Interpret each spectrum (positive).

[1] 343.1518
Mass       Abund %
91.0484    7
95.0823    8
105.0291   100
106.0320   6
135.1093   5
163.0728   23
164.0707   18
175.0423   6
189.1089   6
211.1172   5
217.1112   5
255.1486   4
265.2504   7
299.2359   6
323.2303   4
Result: Composition C20H23O5+; not identified further. Much of the strong signal is not assigned to this ion. RT = 8.5 min

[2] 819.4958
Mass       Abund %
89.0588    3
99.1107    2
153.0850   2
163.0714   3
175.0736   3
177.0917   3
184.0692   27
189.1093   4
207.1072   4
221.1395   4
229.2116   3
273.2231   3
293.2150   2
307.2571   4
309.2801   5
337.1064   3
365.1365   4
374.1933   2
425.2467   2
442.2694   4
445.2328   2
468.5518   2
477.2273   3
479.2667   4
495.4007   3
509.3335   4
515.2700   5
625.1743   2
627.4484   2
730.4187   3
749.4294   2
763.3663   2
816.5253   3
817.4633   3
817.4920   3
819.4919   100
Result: By mass alone: 89.0588 C4H9O2+. RT = 8.3 min

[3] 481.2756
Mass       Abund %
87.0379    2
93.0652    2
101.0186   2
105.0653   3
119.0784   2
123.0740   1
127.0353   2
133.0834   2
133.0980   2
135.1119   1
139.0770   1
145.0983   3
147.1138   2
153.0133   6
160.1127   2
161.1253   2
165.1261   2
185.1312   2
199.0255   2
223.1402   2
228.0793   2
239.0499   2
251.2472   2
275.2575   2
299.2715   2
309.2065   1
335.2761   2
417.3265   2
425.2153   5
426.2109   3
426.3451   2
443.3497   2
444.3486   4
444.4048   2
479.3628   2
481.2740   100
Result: Tentative composition C24H42NaO8+. This ion alone may not settle the call. RT = 8.6 min

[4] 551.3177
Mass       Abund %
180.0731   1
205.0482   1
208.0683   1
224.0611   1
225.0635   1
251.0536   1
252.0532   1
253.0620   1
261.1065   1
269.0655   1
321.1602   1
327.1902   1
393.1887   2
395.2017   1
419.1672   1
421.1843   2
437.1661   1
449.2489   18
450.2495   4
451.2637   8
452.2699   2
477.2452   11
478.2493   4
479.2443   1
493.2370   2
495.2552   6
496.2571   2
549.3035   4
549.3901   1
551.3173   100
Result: C28H48NaO9+; most likely C28H48O9 as [M+Na]+. No structure assigned. This ion alone may not settle the call. Confidence 0.78. RT = 8.7 min.
Peak formulas, by exact mass: m/z 269.0655 C12H13O7+; m/z 393.1887 C19H30NaO7+; m/z 395.2017 C19H32NaO7+; m/z 421.1843 C20H30NaO8+; m/z 449.2489 C23H38NaO7+; m/z 451.2637 C23H40NaO7+; m/z 477.2452 C24H38NaO8+ loss of C4H10O; m/z 493.2370 C24H38NaO9+ loss of C4H10; m/z 495.2552 C24H40NaO9+ loss of C4H8; m/z 551.3173 C28H48NaO9+ (precursor)

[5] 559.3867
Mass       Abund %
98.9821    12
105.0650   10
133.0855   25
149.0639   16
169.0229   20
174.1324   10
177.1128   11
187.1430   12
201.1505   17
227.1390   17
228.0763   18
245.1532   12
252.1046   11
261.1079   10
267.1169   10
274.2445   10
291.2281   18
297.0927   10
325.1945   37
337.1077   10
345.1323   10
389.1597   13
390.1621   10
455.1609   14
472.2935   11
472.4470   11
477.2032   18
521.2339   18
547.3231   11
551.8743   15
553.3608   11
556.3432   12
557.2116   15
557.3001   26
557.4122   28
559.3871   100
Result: By mass alone: 133.0855 C6H13O3+, 105.0650 C3H9N2O2+. RT = 8.2 min

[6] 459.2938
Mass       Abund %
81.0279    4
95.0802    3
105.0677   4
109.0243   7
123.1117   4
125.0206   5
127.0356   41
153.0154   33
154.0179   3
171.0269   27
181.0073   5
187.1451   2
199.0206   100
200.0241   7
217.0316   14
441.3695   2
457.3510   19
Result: Composition C24H43O8+; not identified further. This scan alone may not settle the call. Much of the strong signal is not assigned to this ion. RT = 8.5 min

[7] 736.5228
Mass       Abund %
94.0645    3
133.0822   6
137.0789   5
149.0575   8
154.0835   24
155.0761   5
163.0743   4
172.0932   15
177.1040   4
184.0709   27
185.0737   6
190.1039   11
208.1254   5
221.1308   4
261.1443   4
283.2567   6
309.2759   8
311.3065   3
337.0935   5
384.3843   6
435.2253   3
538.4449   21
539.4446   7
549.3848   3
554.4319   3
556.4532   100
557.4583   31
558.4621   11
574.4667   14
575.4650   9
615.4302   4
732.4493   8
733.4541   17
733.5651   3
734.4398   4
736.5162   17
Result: C38H74NO12+; most likely C38H73NO12 as [M+H]+. No structure assigned. Confidence 0.76. RT = 8.6 min.
Peak formulas, by exact mass: m/z 384.3843 C24H50NO2+; m/z 538.4449 C32H60NO5+; m/z 539.4446 C36H59O3+; m/z 556.4532 C32H62NO6+; m/z 574.4667 C32H64NO7+; m/z 575.4650 C36H63O5+; m/z 615.4302 C30H63O12+; m/z 736.5162 C38H74NO12+ (precursor)
Candidates for C38H73NO12 [M+H]+, with the chance of each: CCCCCCCCCCCCCCCCCCCCCCC(O)C(=O)NC(COC1OC(CO)C(O)C(O)C1O)C(O)C(O)CCCC(=O)O (in silico): 13%; something else: 87%

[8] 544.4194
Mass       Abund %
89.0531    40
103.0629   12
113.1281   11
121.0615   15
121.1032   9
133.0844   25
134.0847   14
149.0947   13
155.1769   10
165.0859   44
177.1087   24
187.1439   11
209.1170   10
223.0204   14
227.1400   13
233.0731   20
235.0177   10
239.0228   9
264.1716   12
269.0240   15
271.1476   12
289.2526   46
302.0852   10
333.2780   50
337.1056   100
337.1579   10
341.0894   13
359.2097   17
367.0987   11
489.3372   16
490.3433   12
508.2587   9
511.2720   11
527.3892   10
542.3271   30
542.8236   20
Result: Tentative composition C30H58NO7+. This scan alone may not settle the call. Much of the strong signal is not assigned to this ion. RT = 8.3 min

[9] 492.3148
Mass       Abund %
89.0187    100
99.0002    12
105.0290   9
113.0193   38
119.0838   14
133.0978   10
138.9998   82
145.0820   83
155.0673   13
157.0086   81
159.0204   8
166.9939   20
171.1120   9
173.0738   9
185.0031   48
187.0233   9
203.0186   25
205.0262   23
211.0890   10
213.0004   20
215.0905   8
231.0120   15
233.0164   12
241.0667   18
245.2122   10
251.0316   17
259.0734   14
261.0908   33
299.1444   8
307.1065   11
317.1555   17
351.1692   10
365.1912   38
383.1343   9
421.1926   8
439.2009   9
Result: Composition C24H46NO9+; not identified further. This scan alone may not settle the call. Much of the strong signal is not assigned to this ion. RT = 8.4 min

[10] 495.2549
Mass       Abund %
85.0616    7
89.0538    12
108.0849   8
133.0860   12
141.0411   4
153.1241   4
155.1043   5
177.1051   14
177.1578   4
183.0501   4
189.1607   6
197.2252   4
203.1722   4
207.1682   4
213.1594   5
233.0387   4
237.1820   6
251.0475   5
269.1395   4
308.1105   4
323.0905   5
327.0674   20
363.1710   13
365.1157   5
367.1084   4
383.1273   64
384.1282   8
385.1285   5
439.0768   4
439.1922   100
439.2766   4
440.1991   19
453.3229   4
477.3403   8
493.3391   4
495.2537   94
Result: Losses from the precursor: C4H8 to 439.1922. By mass alone: 133.0860 C6H13O3+. RT = 8.3 min

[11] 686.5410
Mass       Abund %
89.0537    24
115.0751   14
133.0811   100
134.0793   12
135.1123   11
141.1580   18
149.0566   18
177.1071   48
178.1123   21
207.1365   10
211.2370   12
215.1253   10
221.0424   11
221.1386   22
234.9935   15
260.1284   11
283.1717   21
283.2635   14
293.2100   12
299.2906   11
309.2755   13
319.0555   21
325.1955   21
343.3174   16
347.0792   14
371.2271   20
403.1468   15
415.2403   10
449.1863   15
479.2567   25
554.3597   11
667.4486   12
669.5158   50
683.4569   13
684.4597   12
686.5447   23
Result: Tentative composition C35H76NO11+. This scan alone may not settle the call. Much of the strong signal is not assigned to this ion. RT = 8.6 min

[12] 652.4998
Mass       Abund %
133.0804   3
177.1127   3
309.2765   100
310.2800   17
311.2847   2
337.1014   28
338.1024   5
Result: [M+NH4]+ of C34H66O10; a weak lead is CCCCCCCCC=CCCCCCCCC(=O)OCCOCCOCCOCCOCCOCCOCCOCCO or something close to it. Likely class: Fatty Acyls. Confidence 0.59. RT = 8.8 min.
Peak formulas, by exact mass: m/z 309.2765 C20H37O2+
Candidates for C34H66O10 [M+NH4]+, with the chance of each: CCCCCCCCC=CCCCCCCCC(=O)OCCOCCOCCOCCOCCOCCOCCOCCO: 59%; something else: 41%

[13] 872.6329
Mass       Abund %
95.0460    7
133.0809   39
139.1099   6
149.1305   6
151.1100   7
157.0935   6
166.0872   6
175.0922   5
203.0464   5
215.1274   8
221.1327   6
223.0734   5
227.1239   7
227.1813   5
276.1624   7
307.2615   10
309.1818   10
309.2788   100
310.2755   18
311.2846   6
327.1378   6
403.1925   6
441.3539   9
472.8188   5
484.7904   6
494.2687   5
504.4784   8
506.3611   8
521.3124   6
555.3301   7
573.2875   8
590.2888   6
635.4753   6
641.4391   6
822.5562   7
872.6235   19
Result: C44H90NO15+; most likely C44H86O15 as [M+NH4]+. No structure assigned. This scan alone may not settle the call. Confidence 0.73. RT = 8.6 min.
Peak formulas, by exact mass: m/z 215.1274 C11H19O4+; m/z 221.1327 C17H17+; m/z 307.2615 C20H35O2+; m/z 309.2788 C20H37O2+; m/z 327.1378 C23H19O2+; m/z 441.3539 C26H49O5+; m/z 872.6235 C44H90NO15+ (precursor)
Candidates for C44H86O15 [M+NH4]+, with the chance of each: CCCCCCCCC=CCCCCCCCC(=O)OCCOCCOCCOCCOCCOCCOCCOCCOCCOCCOCCOCCOCCO (in silico): 14%; something else: 86%

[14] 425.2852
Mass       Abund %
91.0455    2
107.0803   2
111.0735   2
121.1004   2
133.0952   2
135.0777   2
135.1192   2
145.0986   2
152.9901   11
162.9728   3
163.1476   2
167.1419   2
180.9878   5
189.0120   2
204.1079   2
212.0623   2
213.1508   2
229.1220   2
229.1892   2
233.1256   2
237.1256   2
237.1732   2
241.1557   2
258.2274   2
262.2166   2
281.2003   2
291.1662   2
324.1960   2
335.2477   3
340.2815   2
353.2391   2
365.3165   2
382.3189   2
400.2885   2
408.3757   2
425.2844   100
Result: Tentative composition C22H42NaO6+. This scan alone may not settle the call. RT = 8.5 min

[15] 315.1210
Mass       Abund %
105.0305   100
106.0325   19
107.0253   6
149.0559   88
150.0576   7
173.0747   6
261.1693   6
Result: Composition C18H19O5+; not identified further. This scan alone may not settle the call. Much of the strong signal is not assigned to this ion. RT = 8.7 min

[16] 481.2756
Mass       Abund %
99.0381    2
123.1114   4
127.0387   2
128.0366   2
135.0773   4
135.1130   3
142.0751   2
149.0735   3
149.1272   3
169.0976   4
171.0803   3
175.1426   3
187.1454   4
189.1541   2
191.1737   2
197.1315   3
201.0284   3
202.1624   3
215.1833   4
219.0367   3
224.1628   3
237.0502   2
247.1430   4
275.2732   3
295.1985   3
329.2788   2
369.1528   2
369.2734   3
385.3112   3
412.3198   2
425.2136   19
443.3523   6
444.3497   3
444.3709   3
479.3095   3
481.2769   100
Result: Tentative composition C24H42NaO8+. This ion alone may not settle the call. RT = 8.5 min

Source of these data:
Organism or sample type: Homo sapiens
Mass spectrometer: maXis
Study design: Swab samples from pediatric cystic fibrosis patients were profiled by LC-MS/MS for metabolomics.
Method: maXis LC-MS/MS
Clinical group: pediatric cystic fibrosis
Title: Pediatric CF samples
MassIVE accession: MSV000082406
